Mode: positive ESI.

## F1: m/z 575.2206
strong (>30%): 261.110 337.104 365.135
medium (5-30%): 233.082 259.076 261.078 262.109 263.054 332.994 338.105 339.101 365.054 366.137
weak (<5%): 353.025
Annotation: Likely formula C31H36O9 ([M+Na]+, ion C31H36NaO9+). Confidence 0.77. It comes off at 2.0 min.

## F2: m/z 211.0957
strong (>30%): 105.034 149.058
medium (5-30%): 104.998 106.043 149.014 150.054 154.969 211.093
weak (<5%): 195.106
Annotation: Fragment formulas: 149.058 C9H9O2+, 105.034 C7H5O+. Likely 2-(2-Hydroxyethoxy)ethyl benzoate, O=C(OCCOCCO)c1ccccc1 (C11H14O4, [M+H]+). Class: Benzene and substituted derivatives. Confidence 0.81. It comes off at 0.9 min.
Structure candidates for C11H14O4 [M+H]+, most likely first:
- 2-(2-Hydroxyethoxy)ethyl benzoate, O=C(OCCOCCO)c1ccccc1, p=0.81
- none of these, p=0.19

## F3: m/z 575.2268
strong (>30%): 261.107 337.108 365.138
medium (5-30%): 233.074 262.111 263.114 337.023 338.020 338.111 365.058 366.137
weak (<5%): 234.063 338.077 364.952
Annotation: Likely formula C31H36O9 ([M+Na]+, ion C31H36NaO9+). Confidence 0.78. It comes off at 0.9 min.

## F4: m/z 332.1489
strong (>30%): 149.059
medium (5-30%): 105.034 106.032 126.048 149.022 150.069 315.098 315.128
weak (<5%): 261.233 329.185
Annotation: Best ion formula, uncertain: C18H22NO5+. Confidence 0.77. It comes off at 2.0 min.
Structure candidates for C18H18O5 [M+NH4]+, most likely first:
- Diethylene glycol dibenzoate, O=C(OCCOCCOC(=O)c1ccccc1)c1ccccc1, p=0.29
- none of these, p=0.71

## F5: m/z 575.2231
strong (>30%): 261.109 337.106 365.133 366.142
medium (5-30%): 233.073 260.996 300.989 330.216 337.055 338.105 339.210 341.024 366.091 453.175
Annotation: Fragments: 365.133 C20H22NaO5+, 341.024 C15H10NaO8+, 261.109 C13H18NaO4+. Likely formula C31H36O9 ([M+Na]+, ion C31H36NaO9+). Confidence 0.77. It comes off at 1.5 min.

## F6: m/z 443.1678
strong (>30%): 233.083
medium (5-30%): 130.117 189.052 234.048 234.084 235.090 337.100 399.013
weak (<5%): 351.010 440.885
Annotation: Ion formula C22H28NaO8+; adduct and structure open. This scan alone may not settle the call. Confidence 0.94. It comes off at 1.6 min.

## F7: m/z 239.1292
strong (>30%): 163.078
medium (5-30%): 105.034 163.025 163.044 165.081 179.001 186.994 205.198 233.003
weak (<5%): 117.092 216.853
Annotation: Ion formula C13H19O4+; adduct and structure open. This scan alone may not settle the call. Some main peaks are unassigned, so the spectrum may be mixed. It comes off at 0.9 min.

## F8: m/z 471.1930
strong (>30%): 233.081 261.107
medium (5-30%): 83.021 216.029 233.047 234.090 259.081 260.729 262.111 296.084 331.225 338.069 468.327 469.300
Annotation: Best ion formula, uncertain: C24H32NaO8+. This scan alone may not settle the call. It comes off at 1.1 min.

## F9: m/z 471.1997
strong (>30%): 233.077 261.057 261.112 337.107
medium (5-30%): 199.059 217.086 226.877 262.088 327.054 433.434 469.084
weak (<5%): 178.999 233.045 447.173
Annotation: Likely formula C24H32O8 ([M+Na]+, ion C24H32NaO8+). This scan alone may not settle the call. Confidence 0.76. It comes off at 1.8 min.

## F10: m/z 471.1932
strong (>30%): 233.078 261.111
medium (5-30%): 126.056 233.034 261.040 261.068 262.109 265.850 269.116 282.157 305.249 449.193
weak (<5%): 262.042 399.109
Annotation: Best ion formula, uncertain: C24H32NaO8+. This scan alone may not settle the call. Confidence 0.73. It comes off at 1.1 min.

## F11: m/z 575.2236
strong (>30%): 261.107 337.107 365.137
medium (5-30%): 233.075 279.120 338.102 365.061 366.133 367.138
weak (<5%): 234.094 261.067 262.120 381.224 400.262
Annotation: Likely formula C31H36O9 ([M+Na]+, ion C31H36NaO9+). Confidence 0.79. It comes off at 0.9 min.

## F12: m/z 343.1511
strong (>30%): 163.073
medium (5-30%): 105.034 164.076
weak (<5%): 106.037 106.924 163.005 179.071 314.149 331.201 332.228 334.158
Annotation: Ion formula C20H23O5+; adduct and structure open. This scan alone may not settle the call. Some main peaks are unassigned, so the spectrum may be mixed. It comes off at 1.5 min.

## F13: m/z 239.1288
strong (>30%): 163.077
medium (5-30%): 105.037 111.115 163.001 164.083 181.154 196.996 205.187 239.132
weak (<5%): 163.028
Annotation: Likely formula C13H18O4 ([M+H]+, ion C13H19O4+). Class: Benzene and substituted derivatives. This scan alone may not settle the call. Confidence 0.92. It comes off at 0.9 min.
Structure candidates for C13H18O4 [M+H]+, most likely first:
- 1-(2-hydroxypropoxy)propan-2-yl benzoate, CC(O)COCC(C)OC(=O)c1ccccc1, p=0.17
- 1-(1-hydroxypropan-2-yloxy)propan-2-yl benzoate, CC(CO)OCC(C)OC(=O)c1ccccc1, p=0.08
- 2-(2-hydroxypropoxy)propyl benzoate, CC(O)COC(C)COC(=O)c1ccccc1, p=0.08
- 3-(3-hydroxypropoxy)propyl benzoate, O=C(OCCCOCCCO)c1ccccc1, p=0.05
- 2-(1-hydroxypropan-2-yloxy)propyl benzoate, CC(CO)OC(C)COC(=O)c1ccccc1, p=0.04
- none of these, p=0.58

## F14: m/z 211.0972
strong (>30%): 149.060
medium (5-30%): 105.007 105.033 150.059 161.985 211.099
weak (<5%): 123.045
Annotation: Likely 2-(2-Hydroxyethoxy)ethyl benzoate, O=C(OCCOCCO)c1ccccc1 (C11H14O4, [M+H]+). Class: Benzene and substituted derivatives. Confidence 0.74. It comes off at 2.0 min.
Structure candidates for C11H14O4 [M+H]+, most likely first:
- 2-(2-Hydroxyethoxy)ethyl benzoate, O=C(OCCOCCO)c1ccccc1, p=0.74
- none of these, p=0.26

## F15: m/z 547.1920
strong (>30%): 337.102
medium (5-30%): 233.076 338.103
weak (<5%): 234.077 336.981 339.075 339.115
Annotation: Candidate ion formulas, none certain: C26H31N2O11+, score 0.17. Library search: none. It comes off at 0.9 min.

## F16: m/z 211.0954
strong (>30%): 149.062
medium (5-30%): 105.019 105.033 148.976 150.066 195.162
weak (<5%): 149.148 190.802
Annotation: Ion formula C11H15O4+; adduct and structure open. This scan alone may not settle the call. Some main peaks are unassigned, so the spectrum may be mixed. It comes off at 1.4 min.

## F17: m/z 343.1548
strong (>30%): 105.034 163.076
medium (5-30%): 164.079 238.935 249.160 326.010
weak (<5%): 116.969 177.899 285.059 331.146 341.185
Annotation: Tentatively Di(propylene glycol) dibenzoate, CC(COCC(C)OC(=O)c1ccccc1)OC(=O)c1ccccc1 (C20H22O5, [M+H]+). This scan alone may not settle the call. Confidence 0.62. It comes off at 0.8 min.
Structure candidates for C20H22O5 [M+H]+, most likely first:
- Di(propylene glycol) dibenzoate, CC(COCC(C)OC(=O)c1ccccc1)OC(=O)c1ccccc1, p=0.62
- 2-(2-benzoyloxypropoxy)propyl benzoate, CC(COC(=O)c1ccccc1)OCC(C)OC(=O)c1ccccc1, p=0.03
- none of these, p=0.35

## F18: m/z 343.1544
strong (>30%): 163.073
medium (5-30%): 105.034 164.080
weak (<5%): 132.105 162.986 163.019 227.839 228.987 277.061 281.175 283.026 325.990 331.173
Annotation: Best ion formula, uncertain: C20H23O5+. This scan alone may not settle the call. Some main peaks are unassigned, so the spectrum may be mixed. It comes off at 0.8 min.

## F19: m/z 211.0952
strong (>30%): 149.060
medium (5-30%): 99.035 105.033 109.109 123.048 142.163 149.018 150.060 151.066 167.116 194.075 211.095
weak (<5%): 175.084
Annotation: Likely 2-(2-Hydroxyethoxy)ethyl benzoate, O=C(OCCOCCO)c1ccccc1 (C11H14O4, [M+H]+). Class: Benzene and substituted derivatives. This scan alone may not settle the call. Confidence 0.76. It comes off at 0.9 min.
Structure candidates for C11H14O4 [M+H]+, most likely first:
- 2-(2-Hydroxyethoxy)ethyl benzoate, O=C(OCCOCCO)c1ccccc1, p=0.76
- none of these, p=0.24

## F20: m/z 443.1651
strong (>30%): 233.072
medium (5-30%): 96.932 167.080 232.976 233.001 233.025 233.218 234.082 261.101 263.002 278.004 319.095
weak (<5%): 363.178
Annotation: Ion formula C22H28NaO8+; adduct and structure open. This scan alone may not settle the call. Some main peaks are unassigned, so the spectrum may be mixed. It comes off at 1.6 min.

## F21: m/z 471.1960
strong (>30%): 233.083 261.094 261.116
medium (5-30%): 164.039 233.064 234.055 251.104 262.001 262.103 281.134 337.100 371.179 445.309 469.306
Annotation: Best ion formula, uncertain: C24H32NaO8+. This scan alone may not settle the call. Some main peaks are unassigned, so the spectrum may be mixed. It comes off at 1.0 min.

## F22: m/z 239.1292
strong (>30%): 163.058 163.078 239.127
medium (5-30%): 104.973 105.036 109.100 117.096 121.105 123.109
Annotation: Ion formula C13H19O4+; adduct and structure open. This scan alone may not settle the call. Some main peaks are unassigned, so the spectrum may be mixed. It comes off at 0.9 min.

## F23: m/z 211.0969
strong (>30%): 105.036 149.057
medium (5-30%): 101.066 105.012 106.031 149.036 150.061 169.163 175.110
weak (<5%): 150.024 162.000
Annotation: Ion formula C11H15O4+; adduct and structure open. This scan alone may not settle the call. Some main peaks are unassigned, so the spectrum may be mixed. It comes off at 2.0 min.

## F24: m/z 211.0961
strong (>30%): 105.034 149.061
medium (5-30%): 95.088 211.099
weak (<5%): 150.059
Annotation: Likely 2-(2-Hydroxyethoxy)ethyl benzoate, O=C(OCCOCCO)c1ccccc1 (C11H14O4, [M+H]+). Class: Benzene and substituted derivatives. Confidence 0.76. It comes off at 1.4 min.
Structure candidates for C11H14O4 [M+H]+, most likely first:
- 2-(2-Hydroxyethoxy)ethyl benzoate, O=C(OCCOCCO)c1ccccc1, p=0.76
- none of these, p=0.24

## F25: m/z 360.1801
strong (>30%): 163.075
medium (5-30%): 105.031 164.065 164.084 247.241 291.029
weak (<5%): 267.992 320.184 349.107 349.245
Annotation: [M+NH4]+ of C20H22O5; a weak lead is Di(propylene glycol) dibenzoate, CC(COCC(C)OC(=O)c1ccccc1)OC(=O)c1ccccc1 or something close to it. This scan alone may not settle the call. Confidence 0.60. It comes off at 1.0 min.
Structure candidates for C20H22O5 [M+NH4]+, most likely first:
- Di(propylene glycol) dibenzoate, CC(COCC(C)OC(=O)c1ccccc1)OC(=O)c1ccccc1, p=0.26
- 2-(2-benzoyloxypropoxy)propyl benzoate, CC(COC(=O)c1ccccc1)OCC(C)OC(=O)c1ccccc1, p=0.09
- 2-(1-benzoyloxypropan-2-yloxy)propyl benzoate, CC(COC(=O)c1ccccc1)OC(C)COC(=O)c1ccccc1, p=0.08
- 3-(3-benzoyloxypropoxy)propyl benzoate, O=C(OCCCOCCCOC(=O)c1ccccc1)c1ccccc1, p=0.06
- none of these, p=0.51

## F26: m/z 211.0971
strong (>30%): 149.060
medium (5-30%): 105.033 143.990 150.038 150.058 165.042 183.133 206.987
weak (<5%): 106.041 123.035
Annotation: Likely 2-(2-Hydroxyethoxy)ethyl benzoate, O=C(OCCOCCO)c1ccccc1 (C11H14O4, [M+H]+). Class: Benzene and substituted derivatives. This scan alone may not settle the call. Confidence 0.77. It comes off at 0.8 min.
Structure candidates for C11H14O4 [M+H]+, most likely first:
- 2-(2-Hydroxyethoxy)ethyl benzoate, O=C(OCCOCCO)c1ccccc1, p=0.77
- none of these, p=0.23

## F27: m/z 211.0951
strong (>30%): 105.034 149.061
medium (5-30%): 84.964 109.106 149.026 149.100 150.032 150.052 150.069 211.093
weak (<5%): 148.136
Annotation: Assigned ions: 149.061 C9H9O2+, 105.034 C7H5O+. Likely 2-(2-Hydroxyethoxy)ethyl benzoate, O=C(OCCOCCO)c1ccccc1 (C11H14O4, [M+H]+). Class: Benzene and substituted derivatives. Confidence 0.79. It comes off at 2.0 min.
Structure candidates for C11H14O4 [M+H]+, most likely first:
- 2-(2-Hydroxyethoxy)ethyl benzoate, O=C(OCCOCCO)c1ccccc1, p=0.79
- none of these, p=0.21

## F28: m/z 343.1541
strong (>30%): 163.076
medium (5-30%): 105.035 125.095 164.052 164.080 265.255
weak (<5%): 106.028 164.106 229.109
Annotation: Tentatively Di(propylene glycol) dibenzoate, CC(COCC(C)OC(=O)c1ccccc1)OC(=O)c1ccccc1 (C20H22O5, [M+H]+). Class: Benzene and substituted derivatives. Confidence 0.60. It comes off at 1.5 min.
Structure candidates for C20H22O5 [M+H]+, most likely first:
- Di(propylene glycol) dibenzoate, CC(COCC(C)OC(=O)c1ccccc1)OC(=O)c1ccccc1, p=0.60
- 2-(2-benzoyloxypropoxy)propyl benzoate, CC(COC(=O)c1ccccc1)OCC(C)OC(=O)c1ccccc1, p=0.11
- 3-(3-benzoyloxypropoxy)propyl benzoate, O=C(OCCCOCCCOC(=O)c1ccccc1)c1ccccc1, p=0.10
- 2-(1-benzoyloxypropan-2-yloxy)propyl benzoate, CC(COC(=O)c1ccccc1)OC(C)COC(=O)c1ccccc1, p=0.09
- none of these, p=0.10

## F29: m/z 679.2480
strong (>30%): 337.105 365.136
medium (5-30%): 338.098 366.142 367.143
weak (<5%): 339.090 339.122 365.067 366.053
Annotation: Best ion formula, uncertain: C35H35N8O5S+. This scan alone may not settle the call. Confidence 0.63. It comes off at 2.1 min.
Structure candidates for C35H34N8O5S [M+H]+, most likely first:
- [C-]#[N+]C(=Cc1cc2c(s1)-c1ccc(N(C)CCOC(=O)NCc3ccc(COc4nc(N)nc5nc[nH]c45)cc3)cc1C2(C)C)C(=O)OC, p=0.21
- COC(=O)C(C#N)=Cc1cc2c(s1)-c1ccc(N(C)CCOC(=O)NCc3ccc(COc4nc(N)nc5nc[nH]c45)cc3)cc1C2(C)C, p=0.06
- none of these, p=0.73

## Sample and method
Mass spectrometer: maXis
Method: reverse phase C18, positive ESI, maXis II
Run type: blank
Study: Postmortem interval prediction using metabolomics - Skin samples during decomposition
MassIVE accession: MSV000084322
